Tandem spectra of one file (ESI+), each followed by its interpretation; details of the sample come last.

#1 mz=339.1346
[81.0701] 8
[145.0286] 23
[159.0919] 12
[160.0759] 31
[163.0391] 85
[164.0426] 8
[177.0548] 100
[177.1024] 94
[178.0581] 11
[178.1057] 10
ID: Tentative composition C19H19N2O4+. Elutes at 3.0 min.
Chance of each structure for C19H18N2O4 [M+H]+: O=C(C=Cc1ccc(O)c(O)c1)NCCc1c[nH]c2ccc(O)cc12 0.35; other 0.65
Peak assignments: 81.0701 C6H9+; 145.0286 C9H5O2+; 159.0919 C10H11N2+; 160.0759 C10H10NO+; 163.0391 C9H7O3+; 177.0548 C10H9O3+; 177.1024 C10H13N2O+

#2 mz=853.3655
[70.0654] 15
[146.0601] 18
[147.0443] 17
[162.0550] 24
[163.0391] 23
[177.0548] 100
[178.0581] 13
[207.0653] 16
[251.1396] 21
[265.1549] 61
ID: Tentative composition C46H53N4O12+. This ion alone may not settle the call. Elutes at 3.1 min.
Peak assignments: 70.0654 C4H8N+; 146.0601 C9H8NO+; 147.0443 C9H7O2+; 162.0550 C9H8NO2+; 163.0391 C9H7O3+; 177.0548 C10H9O3+; 207.0653 C11H11O4+; 251.1396 C13H19N2O3+; 265.1549 C14H21N2O3+

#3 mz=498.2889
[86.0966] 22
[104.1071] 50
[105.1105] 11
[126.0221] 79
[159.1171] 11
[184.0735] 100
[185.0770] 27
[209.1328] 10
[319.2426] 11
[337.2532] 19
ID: Candidate ion formulas, none certain: C26H44NO6S+, score 0.70. If C26H44NO6S+: peaks explained: 337.2532 C24H33O+, 319.2426 C24H31+, 209.1328 C16H17+, 159.1171 C12H15+, 126.0221 C2H8NO3S+, 104.1071 C5H14NO+, 86.0966 C5H12N+. Elutes at 3.1 min.

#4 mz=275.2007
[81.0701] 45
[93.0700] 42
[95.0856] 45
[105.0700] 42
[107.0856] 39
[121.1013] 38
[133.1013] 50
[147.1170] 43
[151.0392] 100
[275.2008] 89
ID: The ion is C18H27O2+. Elutes at 3.2 min.
Peak assignments: 81.0701 C6H9+; 93.0700 C7H9+; 95.0856 C7H11+; 105.0700 C8H9+; 107.0856 C8H11+; 133.1013 C10H13+; 147.1170 C11H15+; 275.2008 C18H27O2+ (precursor)

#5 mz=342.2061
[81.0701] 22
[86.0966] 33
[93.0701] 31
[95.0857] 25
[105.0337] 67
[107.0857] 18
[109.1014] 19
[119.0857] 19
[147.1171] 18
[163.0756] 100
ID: Candidate ion formulas, none certain: C21H28NO3+, score 0.56. The first would be C21H27NO3 as [M+H]+. If C21H28NO3+: peaks explained: 163.0756 C10H11O2+, 147.1171 C11H15+, 119.0857 C9H11+, 109.1014 C8H13+, 107.0857 C8H11+, 105.0337 C7H5O+, 95.0857 C7H11+, 93.0701 C7H9+, 86.0966 C5H12N+, 81.0701 C6H9+. Elutes at 3.2 min.

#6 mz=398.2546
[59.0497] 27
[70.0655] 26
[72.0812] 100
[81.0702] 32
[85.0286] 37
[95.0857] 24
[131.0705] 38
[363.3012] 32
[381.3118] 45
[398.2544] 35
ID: C21H36NO6+; most likely C21H35NO6 as [M+H]+. No structure assigned. Elutes at 3.3 min.
Peak assignments: 59.0497 C3H7O+; 70.0655 C4H8N+; 72.0812 C4H10N+; 81.0702 C6H9+; 85.0286 C4H5O2+; 95.0857 C7H11+; 131.0705 C6H11O3+; 398.2544 C21H36NO6+ (precursor)

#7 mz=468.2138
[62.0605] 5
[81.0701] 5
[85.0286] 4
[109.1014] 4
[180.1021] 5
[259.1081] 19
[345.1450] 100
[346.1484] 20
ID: Candidate ion formulas, none certain: C25H30N3O6+, score 0.59. The first would be C25H29N3O6 as [M+H]+. If C25H30N3O6+: fragments: 345.1450 C18H21N2O5+, 259.1081 C14H15N2O3+, 180.1021 C10H14NO2+, 109.1014 C8H13+, 85.0286 C4H5O2+, 81.0701 C6H9+, 62.0605 C2H8NO+. Elutes at 3.4 min.

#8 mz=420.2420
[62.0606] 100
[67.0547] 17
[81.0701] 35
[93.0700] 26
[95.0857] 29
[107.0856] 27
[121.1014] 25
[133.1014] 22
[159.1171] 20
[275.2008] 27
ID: Tentative composition C20H38NO6S+. Elutes at 3.4 min.
Peak assignments: 62.0606 C2H8NO+; 67.0547 C5H7+; 81.0701 C6H9+; 93.0700 C7H9+; 95.0857 C7H11+; 107.0856 C8H11+; 133.1014 C10H13+; 159.1171 C12H15+; 275.2008 C18H27O2+

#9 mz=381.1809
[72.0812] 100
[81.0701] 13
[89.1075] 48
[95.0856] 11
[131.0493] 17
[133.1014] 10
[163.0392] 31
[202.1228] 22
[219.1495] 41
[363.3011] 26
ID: By mass alone: 133.1014 C10H13+, 95.0856 C7H11+, 89.1075 C4H13N2+, 81.0701 C6H9+, 72.0812 C4H10N+. Candidate ion formulas, none certain: C22H25N2O4+, score 0.40. Elutes at 3.5 min.

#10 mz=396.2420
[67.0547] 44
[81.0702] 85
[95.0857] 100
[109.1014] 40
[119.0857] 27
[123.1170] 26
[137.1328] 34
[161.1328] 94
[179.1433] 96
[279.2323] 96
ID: C18H38NO6S+; most likely C18H34O6S as [M+NH4]+. No structure assigned. Elutes at 3.5 min.
Peak assignments: 67.0547 C5H7+; 81.0702 C6H9+; 95.0857 C7H11+; 109.1014 C8H13+; 119.0857 C9H11+; 123.1170 C9H15+; 137.1328 C10H17+; 161.1328 C12H17+; 179.1433 C12H19O+

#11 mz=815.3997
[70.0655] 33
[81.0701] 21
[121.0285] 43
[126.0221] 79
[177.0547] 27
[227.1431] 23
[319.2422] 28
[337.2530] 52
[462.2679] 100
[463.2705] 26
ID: Tentative composition C46H56N4NaO8+. This ion alone may not settle the call. Elutes at 3.6 min.
Peak assignments: 70.0655 C4H8N+; 81.0701 C6H9+; 121.0285 C7H5O2+; 177.0547 C10H9O3+; 227.1431 C16H19O+; 319.2422 C24H31+; 337.2530 C24H33O+

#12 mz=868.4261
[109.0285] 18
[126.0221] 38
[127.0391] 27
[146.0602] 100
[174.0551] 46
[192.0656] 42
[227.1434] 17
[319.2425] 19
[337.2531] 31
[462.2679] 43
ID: By mass alone: 127.0391 C6H7O3+, 109.0285 C6H5O2+. Elutes at 3.7 min.

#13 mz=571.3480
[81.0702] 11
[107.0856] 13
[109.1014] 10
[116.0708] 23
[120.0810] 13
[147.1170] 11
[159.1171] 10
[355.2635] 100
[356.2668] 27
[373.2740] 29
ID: By mass alone: 159.1171 C12H15+, 147.1170 C11H15+, 120.0810 C8H10N+, 116.0708 C5H10NO2+, 109.1014 C8H13+, 107.0856 C8H11+, 81.0702 C6H9+. Elutes at 3.8 min.

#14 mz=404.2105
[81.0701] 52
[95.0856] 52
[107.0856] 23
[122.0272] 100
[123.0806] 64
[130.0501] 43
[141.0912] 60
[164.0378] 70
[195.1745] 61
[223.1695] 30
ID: C19H34NO6S+; most likely C19H33NO6S as [M+H]+. No structure assigned. Likely class: Carboxylic acids and derivatives. Elutes at 3.9 min.
Peak assignments: 81.0701 C6H9+; 95.0856 C7H11+; 107.0856 C8H11+; 122.0272 C3H8NO2S+; 123.0806 C8H11O+; 130.0501 C5H8NO3+; 141.0912 C8H13O2+; 164.0378 C5H10NO3S+; 195.1745 C13H23O+; 223.1695 C14H23O2+

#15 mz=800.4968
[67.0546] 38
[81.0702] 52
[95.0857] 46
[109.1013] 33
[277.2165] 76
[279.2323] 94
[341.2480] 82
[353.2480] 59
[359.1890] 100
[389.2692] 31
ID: By mass alone: 109.1013 C8H13+, 95.0857 C7H11+, 81.0702 C6H9+, 67.0546 C5H7+. Elutes at 3.9 min.

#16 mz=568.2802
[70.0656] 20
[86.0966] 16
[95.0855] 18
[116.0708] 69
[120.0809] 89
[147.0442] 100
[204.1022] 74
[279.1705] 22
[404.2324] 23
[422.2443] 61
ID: By mass alone: 120.0809 C8H10N+, 116.0708 C5H10NO2+, 95.0855 C7H11+, 86.0966 C5H12N+, 70.0656 C4H8N+. Elutes at 3.9 min.

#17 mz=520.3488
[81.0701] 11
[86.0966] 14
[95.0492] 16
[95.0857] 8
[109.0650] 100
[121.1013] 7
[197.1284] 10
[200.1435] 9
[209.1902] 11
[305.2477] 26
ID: By mass alone: 109.0650 C7H9O+, 95.0857 C7H11+, 95.0492 C6H7O+, 86.0966 C5H12N+, 81.0701 C6H9+. Elutes at 3.9 min.

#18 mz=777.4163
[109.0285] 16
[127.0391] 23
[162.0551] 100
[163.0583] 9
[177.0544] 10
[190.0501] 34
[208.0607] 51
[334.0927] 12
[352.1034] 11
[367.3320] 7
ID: By mass alone: 127.0391 C6H7O3+, 109.0285 C6H5O2+. Elutes at 4.0 min.

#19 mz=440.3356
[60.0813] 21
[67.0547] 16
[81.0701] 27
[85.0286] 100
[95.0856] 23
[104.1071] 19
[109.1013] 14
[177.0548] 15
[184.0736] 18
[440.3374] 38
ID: C25H46NO5+; most likely C25H45NO5 as [M+H]+. No structure assigned. Elutes at 4.1 min.
Chance of each structure: CCCCCC=CCC=CCCCCCC(O)CC(=O)OC(CCC(=O)[O-])[N+](C)(C)C as [M+H]+ (in silico) 0.08; CCCCCCCCCCCCCC=CC(O)=CC(=O)C(O)(CC(=O)O)C[N+](C)(C)C as [M+H]+ 0.04; C[N+](C)(C)CC(O)(CC(=O)O)C(=O)C=CC=CCCCCCCCCCCCCCO as [M+H]+ 0.04; other 0.84
Peak assignments: 60.0813 C3H10N+; 67.0547 C5H7+; 81.0701 C6H9+; 85.0286 C4H5O2+; 95.0856 C7H11+; 104.1071 C5H14NO+; 109.1013 C8H13+; 177.0548 C10H9O3+; 184.0736 C9H12O4+•; 440.3374 C25H46NO5+ (precursor)

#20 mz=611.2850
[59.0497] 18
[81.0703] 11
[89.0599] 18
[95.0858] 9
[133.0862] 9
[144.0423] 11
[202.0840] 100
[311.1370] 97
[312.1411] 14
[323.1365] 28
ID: C33H40N4NaO6+; most likely C33H40N4O6 as [M+Na]+. No structure assigned. Likely class: Tetrapyrroles and derivatives. Elutes at 4.3 min.
Chance of each structure for C33H40N4O6 [M+Na]+: C=CC1=C(C)C(Cc2[nH]c(Cc3[nH]c(CC4NC(=O)C(C)=C4C=C)c(C)c3CCC(=O)O)c(CCC(=O)O)c2C)NC1=O 0.48; C=CC1=C(C)C(Cc2[nH]c(Cc3[nH]c(CC4NC(=O)C(C=C)=C4C)c(C)c3CCC(=O)O)c(CCC(=O)O)c2C)NC1=O (in silico) 0.07; other 0.45
Peak assignments: 59.0497 C3H7O+; 81.0703 C6H9+; 95.0858 C7H11+; 144.0423 C7H7NNaO+; 202.0840 C10H13NNaO2+; 311.1370 C16H20N2NaO3+

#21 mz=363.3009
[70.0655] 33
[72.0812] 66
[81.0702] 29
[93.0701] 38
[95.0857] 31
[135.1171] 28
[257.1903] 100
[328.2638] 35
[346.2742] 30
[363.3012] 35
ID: Tentative composition C22H39N2O2+. Elutes at 4.5 min.
Peak assignments: 70.0655 C4H8N+; 72.0812 C4H10N+; 81.0702 C6H9+; 93.0701 C7H9+; 95.0857 C7H11+; 135.1171 C10H15+; 328.2638 C22H34NO+ (loss of H2O + NH3); 346.2742 C22H36NO2+ (loss of NH3); 363.3012 C22H39N2O2+ (precursor)

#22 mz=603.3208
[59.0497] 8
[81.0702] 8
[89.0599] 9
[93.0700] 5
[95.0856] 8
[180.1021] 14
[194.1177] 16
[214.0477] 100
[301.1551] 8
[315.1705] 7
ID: By mass alone: 95.0856 C7H11+, 93.0700 C7H9+, 89.0599 C4H9O2+, 81.0702 C6H9+, 59.0497 C3H7O+. Elutes at 4.5 min.

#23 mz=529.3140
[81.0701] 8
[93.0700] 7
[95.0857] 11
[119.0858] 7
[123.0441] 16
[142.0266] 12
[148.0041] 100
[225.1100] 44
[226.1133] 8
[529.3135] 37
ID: By mass alone: 123.0441 C7H7O2+, 119.0858 C9H11+, 95.0857 C7H11+, 93.0700 C7H9+, 81.0701 C6H9+. Elutes at 4.6 min.

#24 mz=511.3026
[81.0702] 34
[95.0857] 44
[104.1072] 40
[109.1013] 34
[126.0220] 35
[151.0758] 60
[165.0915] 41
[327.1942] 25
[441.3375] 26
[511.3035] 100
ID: By mass alone: 165.0915 C10H13O2+, 151.0758 C9H11O2+, 109.1013 C8H13+, 104.1072 C5H14NO+, 95.0857 C7H11+, 81.0702 C6H9+. Candidate ion formulas, none certain: C26H43N2O8+, score 0.12. Elutes at 4.7 min.

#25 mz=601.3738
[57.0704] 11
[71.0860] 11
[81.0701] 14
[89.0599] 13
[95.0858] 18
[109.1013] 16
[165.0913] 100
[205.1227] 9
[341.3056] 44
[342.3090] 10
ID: C35H53O8+; most likely C35H52O8 as [M+H]+. No structure assigned. Elutes at 5.4 min.
Peak assignments: 57.0704 C4H9+; 71.0860 C5H11+; 81.0701 C6H9+; 95.0858 C7H11+; 109.1013 C8H13+; 165.0913 C10H13O2+; 205.1227 C13H17O2+; 341.3056 C21H41O3+

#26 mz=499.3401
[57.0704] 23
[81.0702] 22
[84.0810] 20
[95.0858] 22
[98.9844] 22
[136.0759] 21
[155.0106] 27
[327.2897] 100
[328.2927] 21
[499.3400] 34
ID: By mass alone: 136.0759 C8H10NO+, 95.0858 C7H11+, 84.0810 C5H10N+, 81.0702 C6H9+, 57.0704 C4H9+. Elutes at 5.6 min.

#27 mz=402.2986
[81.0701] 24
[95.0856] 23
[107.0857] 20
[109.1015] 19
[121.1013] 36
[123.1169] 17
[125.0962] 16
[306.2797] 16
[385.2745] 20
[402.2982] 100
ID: A weak lead: FA 18:2 amide of valine, C23H41NO3, [M+Na]+. This ion alone may not settle the call. Elutes at 5.9 min.
Peak assignments: 81.0701 C6H9+; 95.0856 C7H11+; 107.0857 C8H11+; 109.1015 C8H13+; 123.1169 C9H15+; 125.0962 C8H13O+; 306.2797 C20H36NO+ (loss of C3H5NaO2); 402.2982 C23H41NNaO3+ (precursor)

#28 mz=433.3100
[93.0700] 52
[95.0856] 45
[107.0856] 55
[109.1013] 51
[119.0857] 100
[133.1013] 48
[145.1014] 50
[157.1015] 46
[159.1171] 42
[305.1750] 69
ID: The ion is C30H41O2+. A better scan would help confirm this. Elutes at 6.6 min.
Peak assignments: 93.0700 C7H9+; 95.0856 C7H11+; 107.0856 C8H11+; 109.1013 C8H13+; 119.0857 C9H11+; 133.1013 C10H13+; 145.1014 C11H13+; 157.1015 C12H13+; 159.1171 C12H15+

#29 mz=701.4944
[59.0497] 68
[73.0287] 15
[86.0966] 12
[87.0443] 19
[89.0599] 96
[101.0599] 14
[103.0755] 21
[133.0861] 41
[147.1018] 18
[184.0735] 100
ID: By mass alone: 147.1018 C7H15O3+, 133.0861 C6H13O3+, 103.0755 C5H11O2+, 101.0599 C5H9O2+, 89.0599 C4H9O2+, 87.0443 C4H7O2+, 86.0966 C5H12N+, 73.0287 C3H5O2+, 59.0497 C3H7O+. Elutes at 6.7 min.

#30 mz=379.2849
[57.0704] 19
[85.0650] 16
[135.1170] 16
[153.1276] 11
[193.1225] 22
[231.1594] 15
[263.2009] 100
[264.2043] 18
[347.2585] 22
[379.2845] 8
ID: C23H39O4+; most likely C23H38O4 as [M+H]+. No structure assigned. Elutes at 7.1 min.
Peak assignments: 57.0704 C4H9+; 85.0650 C5H9O+; 135.1170 C10H15+; 153.1276 C10H17O+; 193.1225 C12H17O2+; 231.1594 C12H23O4+; 263.2009 C17H27O2+; 347.2585 C22H35O3+ (loss of CH4O); 379.2845 C23H39O4+ (precursor)

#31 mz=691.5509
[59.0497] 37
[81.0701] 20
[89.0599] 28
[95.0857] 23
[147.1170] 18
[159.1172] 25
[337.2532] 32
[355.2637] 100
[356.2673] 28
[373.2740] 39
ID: Candidate ion formulas, none certain: C42H75O7+, score 0.88. The first would be C42H74O7 as [M+H]+. If C42H75O7+: peaks explained: 373.2740 C24H37O3+, 355.2637 C24H35O2+, 337.2532 C24H33O+, 159.1172 C12H15+, 147.1170 C11H15+, 95.0857 C7H11+, 81.0701 C6H9+, 59.0497 C3H7O+. Elutes at 7.3 min.

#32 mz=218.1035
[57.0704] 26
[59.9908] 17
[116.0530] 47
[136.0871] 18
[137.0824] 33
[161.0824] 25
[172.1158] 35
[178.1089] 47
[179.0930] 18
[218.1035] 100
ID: By mass alone: 161.0824 C8H9N4+, 137.0824 C6H9N4+, 136.0871 C7H10N3+, 57.0704 C4H9+. Elutes at 7.3 min.

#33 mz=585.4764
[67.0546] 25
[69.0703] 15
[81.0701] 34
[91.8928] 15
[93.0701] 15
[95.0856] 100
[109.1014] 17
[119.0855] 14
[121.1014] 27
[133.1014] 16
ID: By mass alone: 133.1014 C10H13+, 119.0855 C9H11+, 109.1014 C8H13+, 95.0856 C7H11+, 93.0701 C7H9+, 81.0701 C6H9+, 69.0703 C5H9+, 67.0546 C5H7+. Elutes at 7.9 min.

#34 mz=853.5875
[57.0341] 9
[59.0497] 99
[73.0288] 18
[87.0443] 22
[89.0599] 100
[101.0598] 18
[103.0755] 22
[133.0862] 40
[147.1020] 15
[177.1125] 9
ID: By mass alone: 147.1020 C7H15O3+, 133.0862 C6H13O3+, 103.0755 C5H11O2+, 101.0598 C5H9O2+, 89.0599 C4H9O2+, 87.0443 C4H7O2+, 73.0288 C3H5O2+, 59.0497 C3H7O+, 57.0341 C3H5O+. Elutes at 8.2 min.

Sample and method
Source: Mus musculus
MS platform: Q Exactive
Material: feces
Method: C18 positive mode DDA Q Exactive
Dataset: Maternal Infant Mouse Antibiotics
